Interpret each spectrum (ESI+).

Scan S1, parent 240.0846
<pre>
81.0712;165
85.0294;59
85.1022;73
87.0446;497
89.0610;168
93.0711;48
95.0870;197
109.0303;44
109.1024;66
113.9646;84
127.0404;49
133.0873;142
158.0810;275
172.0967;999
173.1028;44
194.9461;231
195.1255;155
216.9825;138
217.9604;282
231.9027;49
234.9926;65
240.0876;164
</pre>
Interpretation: C9H15NNaO5+; most likely C9H15NO5 as [M+Na]+. No structure assigned. Likely class: Carboxylic acids and derivatives. This ion alone may not settle the call. Retention 1.5 min.

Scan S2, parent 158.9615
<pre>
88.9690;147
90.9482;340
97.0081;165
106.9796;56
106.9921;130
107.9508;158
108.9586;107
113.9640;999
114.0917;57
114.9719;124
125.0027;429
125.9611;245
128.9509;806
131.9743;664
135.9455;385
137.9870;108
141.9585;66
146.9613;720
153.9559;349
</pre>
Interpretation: Likely inorganic or metal-containing ion. Retention 1.5 min.

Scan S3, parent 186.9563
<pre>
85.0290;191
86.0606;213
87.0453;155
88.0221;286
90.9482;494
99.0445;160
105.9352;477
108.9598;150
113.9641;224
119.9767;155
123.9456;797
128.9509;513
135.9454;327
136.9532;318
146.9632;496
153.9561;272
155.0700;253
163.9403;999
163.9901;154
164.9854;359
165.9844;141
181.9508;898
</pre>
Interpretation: Likely inorganic or metal-containing ion. Retention 1.5 min.

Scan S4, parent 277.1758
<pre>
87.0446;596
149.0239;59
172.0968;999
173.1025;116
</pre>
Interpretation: Tentative composition C12H25N2O5+. Retention 1.5 min.

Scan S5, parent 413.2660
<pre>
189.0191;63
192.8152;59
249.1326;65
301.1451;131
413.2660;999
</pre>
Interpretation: Tentative composition C24H38NaO4+. Retention 1.5 min.

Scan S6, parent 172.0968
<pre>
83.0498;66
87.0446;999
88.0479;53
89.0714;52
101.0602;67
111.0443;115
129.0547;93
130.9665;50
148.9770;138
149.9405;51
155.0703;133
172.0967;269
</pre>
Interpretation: Mass differences fit NH3 to 155.0703. Peaks explained: 155.0703 C8H11O3+, 129.0547 C6H9O3+, 111.0443 C6H7O2+, 101.0602 C5H9O2+, 87.0446 C4H7O2+, 83.0498 C5H7O+. Tentative composition C8H14NO3+. Retention 1.5 min.

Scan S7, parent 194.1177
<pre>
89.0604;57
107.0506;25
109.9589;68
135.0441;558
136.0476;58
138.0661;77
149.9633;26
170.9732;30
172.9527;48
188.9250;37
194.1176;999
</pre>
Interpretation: Mass differences fit C3H9N to 135.0441. The ion is C11H16NO2+. A better scan would help confirm this. Retention 1.5 min.

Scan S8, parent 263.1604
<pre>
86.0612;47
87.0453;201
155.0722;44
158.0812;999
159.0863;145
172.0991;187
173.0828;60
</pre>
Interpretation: By mass alone: 173.0828 C9H9N4+. Tentative formulas, best first: C11H23N2O5+, score 0.13. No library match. Retention 1.5 min.

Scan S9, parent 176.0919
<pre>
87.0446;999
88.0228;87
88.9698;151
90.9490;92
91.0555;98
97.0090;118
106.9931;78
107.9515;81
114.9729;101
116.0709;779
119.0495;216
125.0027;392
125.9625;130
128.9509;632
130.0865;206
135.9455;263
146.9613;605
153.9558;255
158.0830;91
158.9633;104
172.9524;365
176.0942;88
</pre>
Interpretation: Mass differences fit CH2O2 to 130.0865, C2H4O2 to 116.0709. C7H14NO4+; most likely C7H13NO4 as [M+H]+. No structure assigned. Some main peaks are unassigned, so the spectrum may be mixed. Retention 1.6 min.

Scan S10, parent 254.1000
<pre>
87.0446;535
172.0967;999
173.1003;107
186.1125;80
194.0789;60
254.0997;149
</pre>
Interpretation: Peaks explained: 186.1125 C9H16NO3+, 172.0967 C8H14NO3+, 87.0446 C4H7O2+. Tentatively 2-[acetyl(2-acetyloxyethyl)amino]ethyl acetate, CC(=O)OCCN(CCOC(C)=O)C(C)=O (C10H17NO5, [M+Na]+). Retention 1.6 min.
Ranked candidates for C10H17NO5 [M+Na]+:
2-[acetyl(2-acetyloxyethyl)amino]ethyl acetate, CC(=O)OCCN(CCOC(C)=O)C(C)=O: 65%
something else: 35%

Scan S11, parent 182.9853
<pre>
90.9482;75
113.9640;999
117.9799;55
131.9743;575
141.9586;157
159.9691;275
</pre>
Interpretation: Likely inorganic or metal-containing ion. Retention 1.6 min.

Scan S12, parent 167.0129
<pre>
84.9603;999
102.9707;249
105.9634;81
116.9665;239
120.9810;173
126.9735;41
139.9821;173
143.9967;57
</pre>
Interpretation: Likely inorganic or metal-containing ion. Retention 1.6 min.

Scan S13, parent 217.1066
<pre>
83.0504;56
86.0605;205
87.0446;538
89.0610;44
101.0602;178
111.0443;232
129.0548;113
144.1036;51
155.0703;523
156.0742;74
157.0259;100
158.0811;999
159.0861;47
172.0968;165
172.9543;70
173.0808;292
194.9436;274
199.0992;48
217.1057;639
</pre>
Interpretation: By mass alone: 111.0443 C6H7O2+, 87.0446 C4H7O2+, 86.0605 C4H8NO+. Formula: undetermined. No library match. Retention 1.6 min.

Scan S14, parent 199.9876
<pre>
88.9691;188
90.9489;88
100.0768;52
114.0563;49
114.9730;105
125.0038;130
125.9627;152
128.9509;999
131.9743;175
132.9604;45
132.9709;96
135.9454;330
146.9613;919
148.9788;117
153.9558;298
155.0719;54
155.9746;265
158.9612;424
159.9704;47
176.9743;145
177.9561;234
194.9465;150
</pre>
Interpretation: Likely inorganic or metal-containing ion. Retention 1.6 min.

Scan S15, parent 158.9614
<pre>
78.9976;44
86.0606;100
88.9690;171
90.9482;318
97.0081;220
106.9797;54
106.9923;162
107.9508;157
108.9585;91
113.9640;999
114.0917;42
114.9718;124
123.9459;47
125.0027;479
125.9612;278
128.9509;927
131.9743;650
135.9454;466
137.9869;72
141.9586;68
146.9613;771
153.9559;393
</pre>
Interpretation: Likely inorganic or metal-containing ion. Retention 1.6 min.

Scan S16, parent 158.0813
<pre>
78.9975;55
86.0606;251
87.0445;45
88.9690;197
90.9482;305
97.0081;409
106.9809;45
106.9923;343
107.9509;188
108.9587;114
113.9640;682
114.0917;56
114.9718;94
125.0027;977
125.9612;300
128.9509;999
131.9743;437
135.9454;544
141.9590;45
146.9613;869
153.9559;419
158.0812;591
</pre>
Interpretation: The ion is C7H12NO3+. This ion alone may not settle the call. Some main peaks are unassigned, so the spectrum may be mixed. Retention 1.6 min.

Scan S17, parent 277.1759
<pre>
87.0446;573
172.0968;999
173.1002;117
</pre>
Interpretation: Peaks explained: 172.0968 C8H14NO3+, 87.0446 C4H7O2+. Tentative composition C12H25N2O5+. Retention 1.6 min.

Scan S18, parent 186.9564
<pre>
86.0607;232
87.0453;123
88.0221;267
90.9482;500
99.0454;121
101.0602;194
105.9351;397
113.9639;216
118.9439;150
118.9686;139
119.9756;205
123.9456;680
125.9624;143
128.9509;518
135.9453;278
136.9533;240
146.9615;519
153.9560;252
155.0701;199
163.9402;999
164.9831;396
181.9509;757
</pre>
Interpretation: Likely inorganic or metal-containing ion. Retention 1.6 min.

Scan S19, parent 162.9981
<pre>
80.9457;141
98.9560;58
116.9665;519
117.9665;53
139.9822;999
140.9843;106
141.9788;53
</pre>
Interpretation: Likely inorganic or metal-containing ion. Retention 1.6 min.

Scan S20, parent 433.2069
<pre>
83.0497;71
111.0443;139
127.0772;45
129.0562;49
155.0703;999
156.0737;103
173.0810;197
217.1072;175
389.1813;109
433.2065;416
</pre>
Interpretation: Peaks explained: 173.0810 C8H13O4+, 155.0703 C8H11O3+. Tentatively 1,4,7,14,17,20-hexaoxacyclohexacosane-8,13,21,26-tetrone, O=C1CCCCC(=O)OCCOCCOC(=O)CCCCC(=O)OCCOCCO1 (C20H32O10, [M+H]+). Likely class: Carboxylic acids and derivatives. Retention 1.6 min.
Ranked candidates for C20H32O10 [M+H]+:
1,4,7,14,17,20-hexaoxacyclohexacosane-8,13,21,26-tetrone, O=C1CCCCC(=O)OCCOCCOC(=O)CCCCC(=O)OCCOCCO1: 67%
something else: 33%

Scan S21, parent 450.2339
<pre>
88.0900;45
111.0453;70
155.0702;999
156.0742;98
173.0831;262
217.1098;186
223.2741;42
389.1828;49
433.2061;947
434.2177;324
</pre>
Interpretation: Tentatively 1,4,7,14,17,20-hexaoxacyclohexacosane-8,13,21,26-tetrone, O=C1CCCCC(=O)OCCOCCOC(=O)CCCCC(=O)OCCOCCO1 (C20H32O10, [M+NH4]+). Likely class: Carboxylic acids and derivatives. A better scan would help confirm this. Retention 1.6 min.
Ranked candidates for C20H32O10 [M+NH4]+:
1,4,7,14,17,20-hexaoxacyclohexacosane-8,13,21,26-tetrone, O=C1CCCCC(=O)OCCOCCOC(=O)CCCCC(=O)OCCOCCO1: 68%
something else: 32%

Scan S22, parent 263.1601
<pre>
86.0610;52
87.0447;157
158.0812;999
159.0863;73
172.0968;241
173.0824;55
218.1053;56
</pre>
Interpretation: Mass differences fit C3H9NO2 to 172.0968. Tentative composition C11H23N2O5+. Retention 1.6 min.
Ranked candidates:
NCCOCCOCCNC(=O)CCCC(=O)O as [M+H]+: 6%
2-(butanoylamino)-5-ethoxy-5-oxopentanoic acid, CCCC(=O)NC(CCC(=O)OCC)C(=O)O as [M+NH4]+: 6%
something else: 88%

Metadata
Source: Zea mays
MS platform: Q-Exactive
Method: Q-Exactive LC-MS/MS
Title: 3D-Maize I
Tags: Maize, Metabolomics, LC-MS/MS
